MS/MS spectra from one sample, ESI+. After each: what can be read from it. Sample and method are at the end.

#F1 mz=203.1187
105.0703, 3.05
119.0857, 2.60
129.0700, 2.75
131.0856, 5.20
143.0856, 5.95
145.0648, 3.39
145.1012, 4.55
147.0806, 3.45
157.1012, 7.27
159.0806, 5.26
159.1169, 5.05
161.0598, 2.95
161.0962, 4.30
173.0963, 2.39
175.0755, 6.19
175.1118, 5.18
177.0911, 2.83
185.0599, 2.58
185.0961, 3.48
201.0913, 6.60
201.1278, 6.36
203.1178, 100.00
Composition C12H15N2O+; not identified further. Retention time: 4.4 min.

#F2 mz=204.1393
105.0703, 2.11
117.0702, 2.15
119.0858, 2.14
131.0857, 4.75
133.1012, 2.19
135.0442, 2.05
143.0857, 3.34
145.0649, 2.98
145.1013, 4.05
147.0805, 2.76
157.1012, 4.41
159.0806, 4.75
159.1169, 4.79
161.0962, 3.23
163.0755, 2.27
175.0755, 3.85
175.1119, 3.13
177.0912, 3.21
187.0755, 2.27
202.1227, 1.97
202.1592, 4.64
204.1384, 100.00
C13H18NO+; most likely C13H17NO as [M+H]+. No structure assigned. (p = 0.83). Retention time: 4.4 min.
Peak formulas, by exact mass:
- 105.0703: C8H9+ loss of C5H9NO
- 117.0702: C9H9+ loss of C4H9NO
- 119.0858: C9H11+ loss of C4H7NO
- 131.0857: C10H11+ loss of C3H7NO
- 133.1012: C10H13+ loss of C3H5NO
- 143.0857: C11H11+ loss of C2H7NO
- 145.0649: C10H9O+ loss of C3H9N
- 145.1013: C11H13+ loss of C2H5NO
- 147.0805: C10H11O+ loss of C3H7N
- 157.1012: C12H13+ loss of CH5NO
- 159.0806: C11H11O+ loss of C2H7N
- 159.1169: C12H15+ loss of CH3NO
- 161.0962: C11H13O+ loss of C2H5N
- 175.1119: C12H15O+ loss of CH3N
- 204.1384: C13H18NO+ precursor

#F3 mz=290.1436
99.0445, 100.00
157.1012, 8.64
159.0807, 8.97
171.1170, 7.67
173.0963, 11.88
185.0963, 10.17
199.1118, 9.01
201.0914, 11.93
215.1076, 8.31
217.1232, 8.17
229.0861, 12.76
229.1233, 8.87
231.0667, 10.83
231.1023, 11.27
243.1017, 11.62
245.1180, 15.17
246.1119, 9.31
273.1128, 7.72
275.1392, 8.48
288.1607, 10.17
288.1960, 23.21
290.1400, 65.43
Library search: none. Formula: undetermined. Fragments with one fitting formula: 171.1170 C13H15+, 157.1012 C12H13+, 99.0445 C5H7O2+. Retention time: 4.4 min.

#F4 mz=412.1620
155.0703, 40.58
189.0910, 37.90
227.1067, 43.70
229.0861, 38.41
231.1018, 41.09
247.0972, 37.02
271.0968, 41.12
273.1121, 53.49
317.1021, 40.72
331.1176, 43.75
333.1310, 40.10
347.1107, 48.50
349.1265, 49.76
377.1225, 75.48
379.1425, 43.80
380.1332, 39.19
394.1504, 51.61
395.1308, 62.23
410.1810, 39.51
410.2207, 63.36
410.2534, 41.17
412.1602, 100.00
Ion formula probably C19H26NO9+. (p = 0.77). Retention time: 4.5 min.
Peak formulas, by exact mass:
- 155.0703: C8H11O3+
- 189.0910: C12H13O2+
- 227.1067: C15H15O2+ loss of C4H11NO7
- 229.0861: C14H13O3+ loss of C5H13NO6
- 231.1018: C14H15O3+ loss of C5H11NO6
- 247.0972: C14H15O4+ loss of C5H11NO5
- 271.0968: C16H15O4+ loss of C3H11NO5
- 273.1121: C16H17O4+ loss of C3H9NO5
- 317.1021: C17H17O6+ loss of C2H9NO3
- 331.1176: C18H19O6+ loss of CH7NO3
- 377.1225: C19H21O8+ loss of H2O + NH3
- 380.1332: C18H22NO8+ loss of CH4O
- 394.1504: C19H24NO8+ loss of H2O
- 412.1602: C19H26NO9+ precursor

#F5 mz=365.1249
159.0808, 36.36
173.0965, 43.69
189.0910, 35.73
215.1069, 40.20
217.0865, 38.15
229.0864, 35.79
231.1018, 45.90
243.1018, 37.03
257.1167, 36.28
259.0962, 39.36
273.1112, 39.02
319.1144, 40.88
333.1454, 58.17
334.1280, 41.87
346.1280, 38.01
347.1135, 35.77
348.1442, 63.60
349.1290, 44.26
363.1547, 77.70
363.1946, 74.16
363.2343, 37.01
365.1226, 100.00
C18H21O8+; most likely C18H20O8 as [M+H]+. No structure assigned. (p = 0.83). Retention time: 4.5 min.
Peak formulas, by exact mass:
- 159.0808: C11H11O+
- 173.0965: C12H13O+ loss of C6H8O7
- 189.0910: C12H13O2+ loss of C6H8O6
- 215.1069: C14H15O2+ loss of C4H6O6
- 217.0865: C13H13O3+ loss of C5H8O5
- 229.0864: C14H13O3+ loss of C4H8O5
- 231.1018: C14H15O3+ loss of C4H6O5
- 243.1018: C15H15O3+ loss of C3H6O5
- 257.1167: C16H17O3+ loss of C2H4O5
- 259.0962: C15H15O4+ loss of C3H6O4
- 273.1112: C16H17O4+ loss of C2H4O4
- 347.1135: C18H19O7+ loss of H2O
- 365.1226: C18H21O8+ precursor

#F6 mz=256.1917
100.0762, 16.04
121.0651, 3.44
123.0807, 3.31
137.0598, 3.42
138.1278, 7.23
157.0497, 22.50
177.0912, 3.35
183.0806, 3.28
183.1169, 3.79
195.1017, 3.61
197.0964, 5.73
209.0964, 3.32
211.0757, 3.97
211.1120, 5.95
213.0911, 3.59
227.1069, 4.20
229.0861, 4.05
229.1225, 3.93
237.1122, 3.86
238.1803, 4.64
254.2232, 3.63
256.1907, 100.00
Ion formula probably C14H26NO3+. A better scan would help confirm this. Retention time: 4.5 min.

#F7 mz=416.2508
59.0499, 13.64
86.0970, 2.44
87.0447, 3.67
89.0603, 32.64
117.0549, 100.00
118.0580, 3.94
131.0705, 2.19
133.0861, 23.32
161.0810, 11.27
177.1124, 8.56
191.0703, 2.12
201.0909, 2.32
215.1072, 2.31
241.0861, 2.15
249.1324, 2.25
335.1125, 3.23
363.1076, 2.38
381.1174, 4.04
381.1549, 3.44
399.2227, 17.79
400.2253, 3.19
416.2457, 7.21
[M+NH4]+ of C17H34O10; best candidate, uncertain: COC(=O)COCCOCCOCCOCCOCCOCCOCCO. (p = 0.67). Retention time: 4.5 min.
Peak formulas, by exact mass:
- 59.0499: C3H7O+
- 89.0603: C4H9O2+
- 117.0549: C5H9O3+
- 133.0861: C6H13O3+
- 161.0810: C7H13O4+
- 177.1124: C8H17O4+
- 399.2227: C17H35O10+ loss of NH3
- 416.2457: C17H38NO10+ precursor
Chance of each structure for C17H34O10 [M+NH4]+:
- COC(=O)COCCOCCOCCOCCOCCOCCOCCO (0.67)
- O=C(O)CCOCCOCCOCCOCCOCCOCCOCCO (0.04)
- something else (0.29)

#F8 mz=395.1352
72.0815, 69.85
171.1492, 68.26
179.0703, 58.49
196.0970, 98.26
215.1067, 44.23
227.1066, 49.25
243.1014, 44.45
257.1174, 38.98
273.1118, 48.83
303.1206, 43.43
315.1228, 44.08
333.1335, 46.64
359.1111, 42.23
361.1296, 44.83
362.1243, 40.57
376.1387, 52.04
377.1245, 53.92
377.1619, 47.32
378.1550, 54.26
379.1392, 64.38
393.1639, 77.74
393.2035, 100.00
Ion formula probably C19H23O9+. Retention time: 4.5 min.

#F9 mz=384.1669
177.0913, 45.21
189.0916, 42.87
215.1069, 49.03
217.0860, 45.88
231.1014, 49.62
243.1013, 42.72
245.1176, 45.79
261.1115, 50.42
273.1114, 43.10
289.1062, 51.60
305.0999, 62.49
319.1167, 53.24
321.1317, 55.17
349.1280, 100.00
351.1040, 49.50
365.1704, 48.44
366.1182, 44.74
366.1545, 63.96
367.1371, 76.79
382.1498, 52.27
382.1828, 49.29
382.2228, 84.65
Ion formula probably C18H26NO8+. (p = 0.78). Retention time: 4.5 min.
Peak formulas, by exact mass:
- 177.0913: C11H13O2+
- 189.0916: C12H13O2+ loss of C6H13NO6
- 215.1069: C14H15O2+ loss of C4H11NO6
- 217.0860: C13H13O3+ loss of C5H13NO5
- 231.1014: C14H15O3+ loss of C4H11NO5
- 243.1013: C15H15O3+ loss of C3H11NO5
- 245.1176: C15H17O3+ loss of C3H9NO5
- 261.1115: C15H17O4+ loss of C3H9NO4
- 273.1114: C16H17O4+ loss of C2H9NO4
- 289.1062: C16H17O5+ loss of C2H9NO3
- 319.1167: C17H19O6+ loss of CH7NO2
- 349.1280: C18H21O7+ loss of H2O + NH3
- 366.1545: C18H24NO7+ loss of H2O

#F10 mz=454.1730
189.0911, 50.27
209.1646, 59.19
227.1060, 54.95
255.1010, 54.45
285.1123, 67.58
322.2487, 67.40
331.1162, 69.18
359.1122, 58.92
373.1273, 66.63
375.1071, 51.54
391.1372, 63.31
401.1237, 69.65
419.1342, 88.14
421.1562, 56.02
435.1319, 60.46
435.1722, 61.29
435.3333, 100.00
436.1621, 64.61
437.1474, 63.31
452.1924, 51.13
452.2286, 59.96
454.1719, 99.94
Ion formula probably C21H28NO10+. (p = 0.67). Retention time: 4.5 min.
Peak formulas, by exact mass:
- 189.0911: C12H13O2+
- 227.1060: C15H15O2+
- 255.1010: C16H15O3+ loss of C5H13NO7
- 285.1123: C17H17O4+ loss of C4H11NO6
- 359.1122: C19H19O7+ loss of C2H9NO3
- 373.1273: C20H21O7+ loss of CH7NO3
- 375.1071: C19H19O8+ loss of C2H9NO2
- 401.1237: C21H21O8+ loss of 2 H2O + NH3
- 419.1342: C21H23O9+ loss of H2O + NH3
- 436.1621: C21H26NO9+ loss of H2O
- 437.1474: C21H25O10+ loss of NH3
- 454.1719: C21H28NO10+ precursor

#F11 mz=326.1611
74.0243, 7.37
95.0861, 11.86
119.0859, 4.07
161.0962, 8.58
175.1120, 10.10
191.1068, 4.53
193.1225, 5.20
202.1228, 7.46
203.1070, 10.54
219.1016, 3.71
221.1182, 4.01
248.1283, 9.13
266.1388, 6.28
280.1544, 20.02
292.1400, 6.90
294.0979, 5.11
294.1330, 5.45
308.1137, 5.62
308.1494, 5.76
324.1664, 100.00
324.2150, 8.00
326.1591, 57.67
Ion formula probably C16H24NO6+. The call may need more than this one scan. Retention time: 4.5 min.

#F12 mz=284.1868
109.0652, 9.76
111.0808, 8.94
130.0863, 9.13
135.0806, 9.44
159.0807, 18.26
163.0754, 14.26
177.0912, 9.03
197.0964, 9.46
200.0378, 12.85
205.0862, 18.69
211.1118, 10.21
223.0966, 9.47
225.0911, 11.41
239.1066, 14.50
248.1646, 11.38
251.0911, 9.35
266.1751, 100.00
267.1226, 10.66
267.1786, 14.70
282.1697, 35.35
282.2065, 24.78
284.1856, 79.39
Composition C15H26NO4+; not identified further. Retention time: 4.5 min.

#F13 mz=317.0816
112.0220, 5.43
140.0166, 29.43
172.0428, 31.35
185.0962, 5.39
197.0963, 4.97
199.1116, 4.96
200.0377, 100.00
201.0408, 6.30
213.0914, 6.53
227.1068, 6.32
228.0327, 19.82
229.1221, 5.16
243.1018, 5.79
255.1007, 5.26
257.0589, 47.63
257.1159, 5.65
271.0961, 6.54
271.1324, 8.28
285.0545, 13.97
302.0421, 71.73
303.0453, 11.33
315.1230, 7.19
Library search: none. Formula: undetermined. Losses from the precursor: CH4O to 285.0545, C2H4O2 to 257.0589. Retention time: 4.5 min.

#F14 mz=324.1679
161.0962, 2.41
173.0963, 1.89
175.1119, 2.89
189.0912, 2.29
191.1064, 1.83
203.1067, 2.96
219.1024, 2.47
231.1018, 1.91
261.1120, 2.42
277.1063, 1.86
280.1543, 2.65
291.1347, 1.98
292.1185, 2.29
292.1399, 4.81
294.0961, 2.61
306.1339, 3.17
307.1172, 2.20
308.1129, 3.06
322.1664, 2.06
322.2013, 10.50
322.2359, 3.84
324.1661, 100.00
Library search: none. Formula: undetermined. Losses from the precursor: CH4O to 292.1399. Retention time: 4.5 min.

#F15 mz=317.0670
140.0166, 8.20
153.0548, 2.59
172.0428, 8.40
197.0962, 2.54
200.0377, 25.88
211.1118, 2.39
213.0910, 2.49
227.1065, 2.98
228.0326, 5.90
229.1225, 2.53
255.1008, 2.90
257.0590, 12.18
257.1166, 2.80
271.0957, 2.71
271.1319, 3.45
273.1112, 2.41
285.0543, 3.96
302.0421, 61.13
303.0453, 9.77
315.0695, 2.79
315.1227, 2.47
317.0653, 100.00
Ion formula probably C16H13O7+. Retention time: 4.5 min.

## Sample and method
Listed for the study as a whole: Synechococcus, environmental samples
MS platform: Q Exactive HF-X
Preparation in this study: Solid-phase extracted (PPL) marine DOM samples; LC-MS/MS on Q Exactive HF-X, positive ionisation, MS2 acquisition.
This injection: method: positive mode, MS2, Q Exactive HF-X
Data set: DOM Interlab-LCMS 2021 - lab 18
